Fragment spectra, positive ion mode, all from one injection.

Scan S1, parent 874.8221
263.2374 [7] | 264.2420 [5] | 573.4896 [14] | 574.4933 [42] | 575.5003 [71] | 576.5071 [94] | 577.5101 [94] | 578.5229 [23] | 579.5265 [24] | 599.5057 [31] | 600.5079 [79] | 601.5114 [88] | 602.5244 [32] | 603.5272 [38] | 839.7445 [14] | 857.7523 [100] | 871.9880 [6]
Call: Tentative composition C56H108NO5+. Retention 612 s.

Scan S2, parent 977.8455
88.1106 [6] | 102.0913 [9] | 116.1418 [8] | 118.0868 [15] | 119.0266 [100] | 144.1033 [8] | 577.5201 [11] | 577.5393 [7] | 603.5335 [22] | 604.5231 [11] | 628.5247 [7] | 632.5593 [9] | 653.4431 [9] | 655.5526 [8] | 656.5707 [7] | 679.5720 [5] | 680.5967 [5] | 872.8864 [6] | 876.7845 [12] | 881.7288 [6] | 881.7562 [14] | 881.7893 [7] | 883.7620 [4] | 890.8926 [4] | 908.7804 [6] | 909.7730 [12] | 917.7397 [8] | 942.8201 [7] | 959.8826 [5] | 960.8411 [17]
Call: Tentative composition C62H114NaO6+. This ion alone may not settle the call. Retention 634 s.

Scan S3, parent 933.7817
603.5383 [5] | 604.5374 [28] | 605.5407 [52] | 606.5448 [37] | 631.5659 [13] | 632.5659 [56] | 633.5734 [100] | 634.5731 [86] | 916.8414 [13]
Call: Tentative composition C59H106NaO6+. This ion alone may not settle the call. Retention 647 s.

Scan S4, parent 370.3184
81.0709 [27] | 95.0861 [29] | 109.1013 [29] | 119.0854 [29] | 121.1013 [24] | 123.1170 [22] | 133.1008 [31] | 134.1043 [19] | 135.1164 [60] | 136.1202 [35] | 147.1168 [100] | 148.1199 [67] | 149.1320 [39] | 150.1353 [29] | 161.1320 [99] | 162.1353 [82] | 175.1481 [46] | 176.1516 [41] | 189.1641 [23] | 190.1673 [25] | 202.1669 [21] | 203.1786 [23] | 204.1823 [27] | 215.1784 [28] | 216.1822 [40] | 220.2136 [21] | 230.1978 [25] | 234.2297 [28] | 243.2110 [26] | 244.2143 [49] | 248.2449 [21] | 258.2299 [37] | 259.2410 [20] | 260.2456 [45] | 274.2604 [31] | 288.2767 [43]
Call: By mass alone: 161.1320 C12H17+, 149.1320 C11H17+, 147.1168 C11H15+, 135.1164 C10H15+, 133.1008 C10H13+, 123.1170 C9H15+, 121.1013 C9H13+, 119.0854 C9H11+, 109.1013 C8H13+, 95.0861 C7H11+. No formula scored well. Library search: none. Retention 640 s.

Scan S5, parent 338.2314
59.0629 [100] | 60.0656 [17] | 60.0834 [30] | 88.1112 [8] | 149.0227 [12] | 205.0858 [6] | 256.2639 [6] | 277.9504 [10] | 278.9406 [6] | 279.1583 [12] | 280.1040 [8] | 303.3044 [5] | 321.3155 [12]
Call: Mass differences fit C3H9N to 279.1583. By mass alone: 88.1112 C5H14N+. No formula scored well. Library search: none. Retention 723 s.

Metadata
Species: Homo sapiens
Method: reversed-phase LC-MS QTOF positive mode
Clinical group: Normoglycemic
Material: plasma
Neuropathy: Neuropathy
Dataset: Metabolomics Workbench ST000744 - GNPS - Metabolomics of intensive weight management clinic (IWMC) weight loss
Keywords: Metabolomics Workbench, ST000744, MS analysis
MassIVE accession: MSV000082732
